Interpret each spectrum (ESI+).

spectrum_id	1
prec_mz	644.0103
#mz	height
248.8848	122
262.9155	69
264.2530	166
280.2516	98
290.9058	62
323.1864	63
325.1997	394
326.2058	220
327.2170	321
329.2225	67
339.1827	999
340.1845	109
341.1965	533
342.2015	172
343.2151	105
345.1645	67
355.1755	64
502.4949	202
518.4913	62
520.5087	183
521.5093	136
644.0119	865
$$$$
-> Likely inorganic or metal-containing ion. A better scan would help confirm this. tR 12.5 min.

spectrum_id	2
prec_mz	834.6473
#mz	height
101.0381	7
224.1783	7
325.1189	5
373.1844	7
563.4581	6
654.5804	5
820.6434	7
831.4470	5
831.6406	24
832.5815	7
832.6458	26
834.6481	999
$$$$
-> Losses from the precursor: C6H12O6 to 654.5804. Fragments with one fitting formula: 101.0381 C8H5+. tR 11.2 min.

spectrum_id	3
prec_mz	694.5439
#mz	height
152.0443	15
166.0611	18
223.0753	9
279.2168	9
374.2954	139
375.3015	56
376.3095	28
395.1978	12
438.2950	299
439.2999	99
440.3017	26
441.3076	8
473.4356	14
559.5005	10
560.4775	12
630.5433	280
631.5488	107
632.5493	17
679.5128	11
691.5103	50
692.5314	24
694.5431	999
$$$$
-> Likely inorganic or metal-containing ion. A better scan would help confirm this. tR 10.8 min.

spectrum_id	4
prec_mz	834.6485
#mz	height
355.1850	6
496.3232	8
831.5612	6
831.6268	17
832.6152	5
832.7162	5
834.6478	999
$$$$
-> Tentative composition C47H89NNaO9+. This ion alone may not settle the call. tR 11.2 min.

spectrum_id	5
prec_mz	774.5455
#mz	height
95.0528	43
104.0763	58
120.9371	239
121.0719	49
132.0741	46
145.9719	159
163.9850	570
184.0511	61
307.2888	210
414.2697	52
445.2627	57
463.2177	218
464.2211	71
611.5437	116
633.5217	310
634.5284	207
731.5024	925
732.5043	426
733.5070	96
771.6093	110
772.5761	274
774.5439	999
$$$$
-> Tentative composition C43H78NNaO7P+. This ion alone may not settle the call. tR 12.1 min.

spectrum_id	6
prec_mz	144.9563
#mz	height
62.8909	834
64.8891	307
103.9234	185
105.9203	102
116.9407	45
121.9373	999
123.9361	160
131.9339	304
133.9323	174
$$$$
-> Likely inorganic or metal-containing ion. tR 12.1 min.

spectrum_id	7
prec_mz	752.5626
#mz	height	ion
95.0527	37
107.0553	41
119.0567	33
131.0593	38
133.0743	50
135.0902	35
147.0919	51
171.0937	30
175.1246	37
203.1594	98
269.2126	85
294.3025	94
307.2878	130
330.2693	32
361.2650	999
362.2678	233
392.2853	282
393.2876	77
466.3195	30
611.5410	102	C41H71O3+ loss of C2H8NO4P
612.5410	43
752.5680	33
$$$$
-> A weak lead: PE O-38:5, C43H78NO7P, [M+H]+. A better scan would help confirm this. tR 12.1 min.

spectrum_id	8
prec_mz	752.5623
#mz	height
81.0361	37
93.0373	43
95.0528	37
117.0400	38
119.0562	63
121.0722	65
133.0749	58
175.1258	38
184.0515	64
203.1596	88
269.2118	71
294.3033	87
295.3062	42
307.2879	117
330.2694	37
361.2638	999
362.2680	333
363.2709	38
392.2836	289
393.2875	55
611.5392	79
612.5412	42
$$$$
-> Tentative composition C43H79NO7P+. A better scan would help confirm this. tR 12.2 min.

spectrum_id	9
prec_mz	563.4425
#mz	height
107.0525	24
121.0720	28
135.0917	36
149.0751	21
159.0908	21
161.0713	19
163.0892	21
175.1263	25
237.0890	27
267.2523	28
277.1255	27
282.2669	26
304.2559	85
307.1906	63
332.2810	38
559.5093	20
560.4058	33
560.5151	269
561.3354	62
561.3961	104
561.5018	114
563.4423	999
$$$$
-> Fragments with one fitting formula: 135.0917 C8H11N2+. tR 11.6 min.

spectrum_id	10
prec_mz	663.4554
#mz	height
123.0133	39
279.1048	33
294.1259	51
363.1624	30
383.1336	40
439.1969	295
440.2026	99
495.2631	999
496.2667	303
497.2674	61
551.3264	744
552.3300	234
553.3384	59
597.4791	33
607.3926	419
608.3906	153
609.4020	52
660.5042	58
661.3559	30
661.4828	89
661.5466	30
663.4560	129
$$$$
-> Composition C42H64O4P+; not identified further. A better scan would help confirm this. tR 11.1 min.

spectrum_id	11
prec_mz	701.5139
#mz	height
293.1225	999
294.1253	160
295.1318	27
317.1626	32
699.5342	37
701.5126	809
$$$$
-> Tentative formulas, best first: C38H73N2O7S+ (score 0.26, explains 90%). tR 12.1 min.

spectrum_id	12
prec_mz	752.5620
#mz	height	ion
91.0200	38
95.0528	45
119.0561	55
121.0720	55
129.0274	45
133.0732	67
147.0914	47
171.0931	37
203.1594	136
269.2109	67	C16H29O3+
294.3024	112
307.2869	134
330.2677	37
361.2642	999
362.2681	278
363.2697	38
392.2848	322
393.2893	71
466.3245	38
611.5374	97
612.5450	42
689.5010	37
$$$$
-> A weak lead: PE O-38:5, C43H78NO7P, [M+H]+. A better scan would help confirm this. tR 12.2 min.

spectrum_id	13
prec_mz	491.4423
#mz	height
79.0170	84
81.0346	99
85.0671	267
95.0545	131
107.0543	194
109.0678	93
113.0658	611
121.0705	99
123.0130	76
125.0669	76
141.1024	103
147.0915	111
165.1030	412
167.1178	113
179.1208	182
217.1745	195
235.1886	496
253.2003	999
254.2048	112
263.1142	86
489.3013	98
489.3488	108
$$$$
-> Fragments with one fitting formula: 167.1178 C9H15N2O+, 141.1024 C7H13N2O+. tR 10.8 min.

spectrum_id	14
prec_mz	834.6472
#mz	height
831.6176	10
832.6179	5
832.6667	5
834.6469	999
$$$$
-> Tentative composition C47H89NNaO9+. This ion alone may not settle the call. tR 11.2 min.

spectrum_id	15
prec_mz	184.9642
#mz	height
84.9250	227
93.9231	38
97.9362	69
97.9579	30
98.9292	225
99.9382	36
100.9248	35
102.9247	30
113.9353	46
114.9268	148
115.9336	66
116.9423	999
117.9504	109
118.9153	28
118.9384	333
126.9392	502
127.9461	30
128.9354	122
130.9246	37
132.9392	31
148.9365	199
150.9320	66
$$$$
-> Likely inorganic or metal-containing ion. tR 12.3 min.

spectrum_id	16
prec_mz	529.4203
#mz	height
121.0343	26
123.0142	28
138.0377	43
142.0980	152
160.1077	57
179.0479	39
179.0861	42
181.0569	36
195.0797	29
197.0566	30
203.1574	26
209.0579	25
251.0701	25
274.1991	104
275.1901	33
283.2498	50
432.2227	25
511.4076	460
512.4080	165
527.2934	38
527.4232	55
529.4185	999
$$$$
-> Losses from the precursor: H2O to 511.4076. Fragments with one fitting formula: 160.1077 C6H14N3O2+. tR 10.6 min.

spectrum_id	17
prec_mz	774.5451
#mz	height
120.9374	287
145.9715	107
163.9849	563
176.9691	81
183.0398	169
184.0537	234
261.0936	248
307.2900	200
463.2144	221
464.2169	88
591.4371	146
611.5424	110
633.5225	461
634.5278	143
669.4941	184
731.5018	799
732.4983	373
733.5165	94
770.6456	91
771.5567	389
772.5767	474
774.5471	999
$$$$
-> Losses from the precursor: C3H6 to 732.4983, C2H8NO4P to 633.5225. tR 10.7 min.

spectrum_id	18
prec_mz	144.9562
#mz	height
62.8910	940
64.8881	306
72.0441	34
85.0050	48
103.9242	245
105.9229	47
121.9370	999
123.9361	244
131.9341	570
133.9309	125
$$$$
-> Likely inorganic or metal-containing ion. tR 12.2 min.

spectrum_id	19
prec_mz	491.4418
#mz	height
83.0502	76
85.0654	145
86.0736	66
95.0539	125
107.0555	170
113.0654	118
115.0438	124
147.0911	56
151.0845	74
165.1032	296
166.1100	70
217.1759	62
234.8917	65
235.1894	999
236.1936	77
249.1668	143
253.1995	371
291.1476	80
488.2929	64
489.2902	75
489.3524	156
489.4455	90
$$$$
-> Fragments with one fitting formula: 85.0654 C5H9O+. tR 10.8 min.

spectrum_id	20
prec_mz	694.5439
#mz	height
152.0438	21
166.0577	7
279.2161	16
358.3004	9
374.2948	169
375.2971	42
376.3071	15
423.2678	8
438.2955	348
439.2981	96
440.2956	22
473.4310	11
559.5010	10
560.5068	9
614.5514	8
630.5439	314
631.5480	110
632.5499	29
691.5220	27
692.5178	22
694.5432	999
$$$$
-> Likely inorganic or metal-containing ion. A better scan would help confirm this. tR 10.7 min.

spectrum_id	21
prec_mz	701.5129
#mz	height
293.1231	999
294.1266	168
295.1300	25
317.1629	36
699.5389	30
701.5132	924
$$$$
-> Tentative formulas, best first: C38H73N2O7S+ (score 0.08, explains 91%). tR 12.1 min.

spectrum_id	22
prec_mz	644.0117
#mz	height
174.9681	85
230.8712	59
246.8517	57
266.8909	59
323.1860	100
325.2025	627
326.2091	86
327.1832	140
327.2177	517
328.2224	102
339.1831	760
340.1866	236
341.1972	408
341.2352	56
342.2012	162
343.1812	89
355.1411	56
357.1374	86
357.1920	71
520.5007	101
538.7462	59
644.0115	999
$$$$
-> Likely inorganic or metal-containing ion. A better scan would help confirm this. tR 12.5 min.

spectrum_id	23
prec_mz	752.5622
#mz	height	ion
93.0368	34
95.0526	45
107.0544	34
119.0561	51
121.0713	64
129.0267	35
133.0733	40
135.0898	40
203.1595	115
269.2117	56	C16H29O3+
294.3034	94
307.2875	136
330.2685	40
361.2641	999
362.2686	291
392.2847	287
393.2864	70
546.2537	49
611.5371	88
612.5425	48
687.4808	33
689.4990	152
$$$$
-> A weak lead: PE O-38:5, C43H78NO7P, [M+H]+. A better scan would help confirm this. tR 12.2 min.

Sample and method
Source: Sarcophyton glaucum
MS platform: maXis
Study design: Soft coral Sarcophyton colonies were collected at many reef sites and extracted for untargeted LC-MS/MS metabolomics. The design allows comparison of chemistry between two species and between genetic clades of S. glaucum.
Run details: genotype: clade D; material: soft coral tissue, dried; method: C18 reverse phase, ESI positive, maXis; extract: dichloromethane-methanol (1:1); latitude and longitude as deposited: 7.54 N, 134.47 E
Data set: Sarcophyton coral samples from Palau
